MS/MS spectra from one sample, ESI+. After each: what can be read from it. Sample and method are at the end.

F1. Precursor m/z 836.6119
60.0816	3
67.0549	4	C5H7+
71.0737	4
71.0862	2
81.0705	4	C6H9+
86.0970	31	C5H12N+
87.1001	2
95.0861	4	C7H11+
124.9999	10
128.0706	8	C6H10NO2+
146.9816	30	C2H5NaO4P+
184.0732	100
185.0767	2
217.0177	8
537.2847	2
631.5580	2
641.5078	2
642.5184	2
652.5922	3
653.5397	5
777.5368	4
836.6132	20	C46H88NNaO8P+ (precursor)
Interpretation: Tentative composition C46H88NNaO8P+. Another ion of the same compound would help confirm this. Estimated probability 0.74. It comes off at 15.5 min.

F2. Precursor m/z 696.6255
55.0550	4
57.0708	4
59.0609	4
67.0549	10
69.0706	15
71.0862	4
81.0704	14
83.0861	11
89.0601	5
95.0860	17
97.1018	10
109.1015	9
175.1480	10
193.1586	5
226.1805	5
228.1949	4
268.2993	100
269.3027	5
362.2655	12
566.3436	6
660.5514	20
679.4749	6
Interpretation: Low-mass fragments fit 109.1015 C8H13+, 97.1018 C7H13+, 95.0860 C7H11+, 89.0601 C4H9O2+, 83.0861 C6H11+, 81.0704 C6H9+, 69.0706 C5H9+, 67.0549 C5H7+. It comes off at 15.6 min.

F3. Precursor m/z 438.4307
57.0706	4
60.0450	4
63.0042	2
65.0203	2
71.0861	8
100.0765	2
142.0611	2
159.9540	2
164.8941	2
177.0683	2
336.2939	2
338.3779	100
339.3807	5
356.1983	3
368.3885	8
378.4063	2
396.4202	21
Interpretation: Composition C28H56NO2+; not identified further. It comes off at 15.9 min.

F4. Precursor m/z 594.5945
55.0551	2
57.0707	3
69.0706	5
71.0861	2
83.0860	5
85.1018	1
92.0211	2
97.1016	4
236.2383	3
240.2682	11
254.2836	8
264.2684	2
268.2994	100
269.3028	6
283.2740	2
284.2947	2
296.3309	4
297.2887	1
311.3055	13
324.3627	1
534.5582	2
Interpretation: Low-mass fragments fit 83.0860 C6H11+, 69.0706 C5H9+. It comes off at 16.2 min.

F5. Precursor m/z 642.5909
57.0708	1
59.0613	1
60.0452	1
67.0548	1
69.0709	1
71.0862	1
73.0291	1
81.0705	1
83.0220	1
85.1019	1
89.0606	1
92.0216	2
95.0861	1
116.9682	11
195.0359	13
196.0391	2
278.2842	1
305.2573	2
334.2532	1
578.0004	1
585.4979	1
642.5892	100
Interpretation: Low-mass fragments fit 95.0861 C7H11+, 85.1019 C6H13+, 81.0705 C6H9+, 73.0291 C3H5O2+, 71.0862 C5H11+, 67.0548 C5H7+. It comes off at 16.2 min.

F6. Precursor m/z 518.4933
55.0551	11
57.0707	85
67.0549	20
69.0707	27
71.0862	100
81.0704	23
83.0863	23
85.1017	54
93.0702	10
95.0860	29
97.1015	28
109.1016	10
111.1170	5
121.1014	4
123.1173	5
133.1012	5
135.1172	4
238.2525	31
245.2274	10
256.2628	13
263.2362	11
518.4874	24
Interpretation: Low-mass fragments fit 111.1170 C8H15+, 109.1016 C8H13+, 97.1015 C7H13+, 95.0860 C7H11+, 93.0702 C7H9+, 85.1017 C6H13+, 83.0863 C6H11+, 81.0704 C6H9+, 71.0862 C5H11+, 67.0549 C5H7+. It comes off at 16.3 min.

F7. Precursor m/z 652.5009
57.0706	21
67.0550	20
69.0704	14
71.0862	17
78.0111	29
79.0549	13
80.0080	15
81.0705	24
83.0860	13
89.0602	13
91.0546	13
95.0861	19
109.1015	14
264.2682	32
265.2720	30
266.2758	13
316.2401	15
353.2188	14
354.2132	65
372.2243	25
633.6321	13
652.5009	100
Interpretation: Low-mass fragments fit 109.1015 C8H13+, 95.0861 C7H11+, 91.0546 C7H7+, 89.0602 C4H9O2+, 83.0860 C6H11+, 81.0705 C6H9+, 79.0549 C6H7+, 71.0862 C5H11+, 69.0704 C5H9+. Commonly read as 91.0546 (benzyl or tropylium), 89.0602 (polyethylene glycol unit), though other structures fit. It comes off at 16.5 min.

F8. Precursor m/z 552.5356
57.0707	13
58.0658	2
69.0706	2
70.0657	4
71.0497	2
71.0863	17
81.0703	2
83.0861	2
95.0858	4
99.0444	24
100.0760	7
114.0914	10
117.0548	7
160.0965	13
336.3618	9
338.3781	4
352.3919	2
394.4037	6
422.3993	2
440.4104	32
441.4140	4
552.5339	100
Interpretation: Ranked ion formulas (unconfirmed): C35H70NO3+ (score 0.57, explains 69%). The first would be C35H69NO3 as [M+H]+. Under C35H70NO3+: fragment formulas: 440.4104 C27H54NO3+, 422.3993 C27H52NO2+, 338.3781 C23H48N+, 160.0965 C7H14NO3+, 117.0548 C5H9O3+, 114.0914 C6H12NO+, 100.0760 C5H10NO+, 99.0444 C5H7O2+, 95.0858 C7H11+, 83.0861 C6H11+, 81.0703 C6H9+, 71.0863 C5H11+, 71.0497 C4H7O+, 70.0657 C4H8N+, 69.0706 C5H9+, 58.0658 C3H8N+, 57.0707 C4H9+. It comes off at 17.0 min.

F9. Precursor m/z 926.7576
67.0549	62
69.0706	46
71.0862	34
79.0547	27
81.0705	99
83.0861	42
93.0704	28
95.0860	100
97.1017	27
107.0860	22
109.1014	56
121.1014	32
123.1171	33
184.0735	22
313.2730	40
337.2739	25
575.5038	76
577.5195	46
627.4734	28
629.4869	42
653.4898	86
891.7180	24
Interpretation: Low-mass fragments fit 123.1171 C9H15+, 121.1014 C9H13+, 109.1014 C8H13+, 107.0860 C8H11+, 97.1017 C7H13+, 95.0860 C7H11+, 93.0704 C7H9+, 83.0861 C6H11+, 81.0705 C6H9+, 79.0547 C6H7+, 71.0862 C5H11+, 69.0706 C5H9+, 67.0549 C5H7+. It comes off at 17.2 min.

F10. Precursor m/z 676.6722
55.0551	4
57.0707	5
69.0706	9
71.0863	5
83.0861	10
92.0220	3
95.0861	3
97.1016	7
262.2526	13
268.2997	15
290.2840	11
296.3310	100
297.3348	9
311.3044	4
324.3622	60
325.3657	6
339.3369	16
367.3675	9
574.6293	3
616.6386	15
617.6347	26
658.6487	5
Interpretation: Low-mass fragments fit 97.1016 C7H13+, 83.0861 C6H11+, 69.0706 C5H9+. It comes off at 17.2 min.

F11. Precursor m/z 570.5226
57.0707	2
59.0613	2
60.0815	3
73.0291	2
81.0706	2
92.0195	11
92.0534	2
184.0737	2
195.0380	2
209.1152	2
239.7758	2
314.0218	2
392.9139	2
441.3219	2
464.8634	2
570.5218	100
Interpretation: Low-mass fragments fit 81.0706 C6H9+, 73.0291 C3H5O2+. It comes off at 17.3 min.

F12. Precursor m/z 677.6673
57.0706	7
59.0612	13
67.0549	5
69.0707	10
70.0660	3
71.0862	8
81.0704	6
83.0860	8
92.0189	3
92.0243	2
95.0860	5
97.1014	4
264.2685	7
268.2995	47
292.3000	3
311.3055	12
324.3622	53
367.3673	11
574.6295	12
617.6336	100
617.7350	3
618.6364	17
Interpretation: Low-mass fragments fit 95.0860 C7H11+, 83.0860 C6H11+, 81.0704 C6H9+, 71.0862 C5H11+, 57.0706 C4H9+. It comes off at 17.4 min.

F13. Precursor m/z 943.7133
67.0549	37	C5H7+
69.0705	14	C5H9+
79.0549	21	C6H7+
81.0705	49	C6H9+
83.0859	16	C6H11+
91.0548	19	C7H7+
93.0704	24	C7H9+
95.0860	42	C7H11+
105.0702	12	C8H9+
107.0857	15	C8H11+
109.1012	18	C8H13+
119.0857	13	C9H11+
121.1013	13	C9H13+
123.1171	11	C9H15+
131.0855	13	C10H11+
195.0372	11
575.5062	10	C37H67O4+
597.4891	10
599.5027	13
644.4711	11
907.7332	44
943.7124	100	C59H100KO6+ (precursor)
Interpretation: Tentative composition C59H100KO6+. It comes off at 17.6 min.

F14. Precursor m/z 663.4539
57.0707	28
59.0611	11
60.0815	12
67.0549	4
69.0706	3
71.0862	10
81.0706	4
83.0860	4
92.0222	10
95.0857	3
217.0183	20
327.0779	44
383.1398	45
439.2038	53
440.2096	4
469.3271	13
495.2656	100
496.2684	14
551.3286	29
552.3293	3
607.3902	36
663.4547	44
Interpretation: Composition C42H64O4P+; not identified further. It comes off at 17.7 min.

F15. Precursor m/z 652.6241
57.0708	13	C4H9+
58.0659	44	C3H8N+
59.0612	25
60.0451	11	C2H6NO+
69.0705	16	C5H9+
70.0657	7	C4H8N+
71.0862	11	C5H11+
81.0704	7	C6H9+
83.0862	13	C6H11+
89.0600	7
95.0859	12	C7H11+
97.1016	9	C7H13+
268.3002	8	C18H38N+
280.3006	9	C19H38N+
282.3152	20
310.3477	7	C21H44N+
336.3631	14	C23H46N+
548.5775	23	C37H74NO+
576.6077	28	C39H78NO+ loss of C2H4O3
592.6412	24
593.6419	11
652.6229	100	C41H82NO4+ (precursor)
Interpretation: Tentative composition C41H82NO4+. Estimated probability 0.69. It comes off at 17.8 min.

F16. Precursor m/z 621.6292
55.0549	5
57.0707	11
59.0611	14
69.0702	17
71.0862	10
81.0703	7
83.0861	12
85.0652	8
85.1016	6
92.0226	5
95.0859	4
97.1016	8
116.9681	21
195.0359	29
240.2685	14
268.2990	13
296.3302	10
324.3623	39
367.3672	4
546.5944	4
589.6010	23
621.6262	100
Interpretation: Low-mass fragments fit 97.1016 C7H13+, 95.0859 C7H11+, 85.1016 C6H13+, 85.0652 C5H9O+, 83.0861 C6H11+, 81.0703 C6H9+, 71.0862 C5H11+, 69.0702 C5H9+, 55.0549 C4H7+. It comes off at 17.9 min.

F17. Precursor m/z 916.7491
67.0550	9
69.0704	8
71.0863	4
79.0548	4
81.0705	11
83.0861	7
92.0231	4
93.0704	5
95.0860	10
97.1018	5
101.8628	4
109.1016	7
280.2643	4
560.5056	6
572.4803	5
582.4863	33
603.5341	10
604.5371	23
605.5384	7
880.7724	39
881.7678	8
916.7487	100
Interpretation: Low-mass fragments fit 109.1016 C8H13+, 97.1018 C7H13+, 95.0860 C7H11+, 93.0704 C7H9+, 83.0861 C6H11+, 81.0705 C6H9+, 79.0548 C6H7+, 69.0704 C5H9+. It comes off at 18.1 min.

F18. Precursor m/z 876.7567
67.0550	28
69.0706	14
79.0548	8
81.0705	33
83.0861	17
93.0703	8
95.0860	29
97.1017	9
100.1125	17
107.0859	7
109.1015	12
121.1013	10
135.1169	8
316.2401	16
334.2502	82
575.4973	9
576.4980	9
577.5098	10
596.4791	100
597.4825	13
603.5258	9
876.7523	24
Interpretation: Low-mass fragments fit 135.1169 C10H15+, 121.1013 C9H13+, 109.1015 C8H13+, 107.0859 C8H11+, 100.1125 C6H14N+, 97.1017 C7H13+, 95.0860 C7H11+, 93.0703 C7H9+, 83.0861 C6H11+, 81.0705 C6H9+, 79.0548 C6H7+, 69.0706 C5H9+, 67.0550 C5H7+. It comes off at 18.2 min.

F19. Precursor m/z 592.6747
57.0707	15	C4H9+
67.0547	2
69.0706	3	C5H9+
71.0862	13	C5H11+
81.0705	2
83.0861	2	C6H11+
85.1018	8	C6H13+
95.0859	2
97.1017	1	C7H13+
101.9698	1
125.0978	1
284.3299	5
310.3455	2
312.3266	2
338.3792	3	C23H48N+
340.3974	2
400.0711	2
445.7653	2
480.4690	2
512.1385	1
585.5349	2
592.6760	100	C41H86N+ (precursor)
Interpretation: Ion C41H86N+, likely [M+H]+ of C41H85N; structure open. Estimated probability 0.79. It comes off at 18.3 min.
Structure candidates, most likely first: N-methyl-N-octadecyldocosan-1-amine, CCCCCCCCCCCCCCCCCCCCCCN(C)CCCCCCCCCCCCCCCCCC as [M+H]+: 0.24; docosyl-heptadecyl-dimethylazanium, CCCCCCCCCCCCCCCCCCCCCC[N+](C)(C)CCCCCCCCCCCCCCCCC as [M]+: 0.04; none of these: 0.72

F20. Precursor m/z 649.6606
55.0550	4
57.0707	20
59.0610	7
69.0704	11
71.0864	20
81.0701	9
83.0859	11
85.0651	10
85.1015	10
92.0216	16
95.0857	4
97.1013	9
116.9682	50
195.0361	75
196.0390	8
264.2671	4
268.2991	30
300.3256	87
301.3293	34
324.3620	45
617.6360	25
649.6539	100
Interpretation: Losses from the precursor: CH4O to 617.6360. Low-mass fragments fit 97.1013 C7H13+, 85.1015 C6H13+, 85.0651 C5H9O+, 83.0859 C6H11+, 81.0701 C6H9+, 69.0704 C5H9+, 59.0610 C2H7N2+. It comes off at 18.5 min.

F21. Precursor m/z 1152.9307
86.0970	14	C5H12N+
98.9845	1
104.1073	2
124.9999	9	C2H6O4P+
184.0732	100	C5H15NO4P+
185.0770	2
526.3278	1
544.3397	34
545.3436	4
Interpretation: Tentative composition C71H127NO8P+. It comes off at 18.7 min.

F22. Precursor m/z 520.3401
60.0815	3
86.0969	15	C5H12N+
104.1073	2
124.9998	8	C2H6O4P+
184.0731	100	C5H15NO4P+
185.0769	2
502.3295	1
520.3397	11	C26H51NO7P+ (precursor)
Interpretation: Probably LPC 18:2, C26H50NO7P, as [M+H]+. Estimated probability 0.84. It comes off at 18.7 min.

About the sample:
Organism or sample type: Homo sapiens
Instrument: Q-Exactive MS
Study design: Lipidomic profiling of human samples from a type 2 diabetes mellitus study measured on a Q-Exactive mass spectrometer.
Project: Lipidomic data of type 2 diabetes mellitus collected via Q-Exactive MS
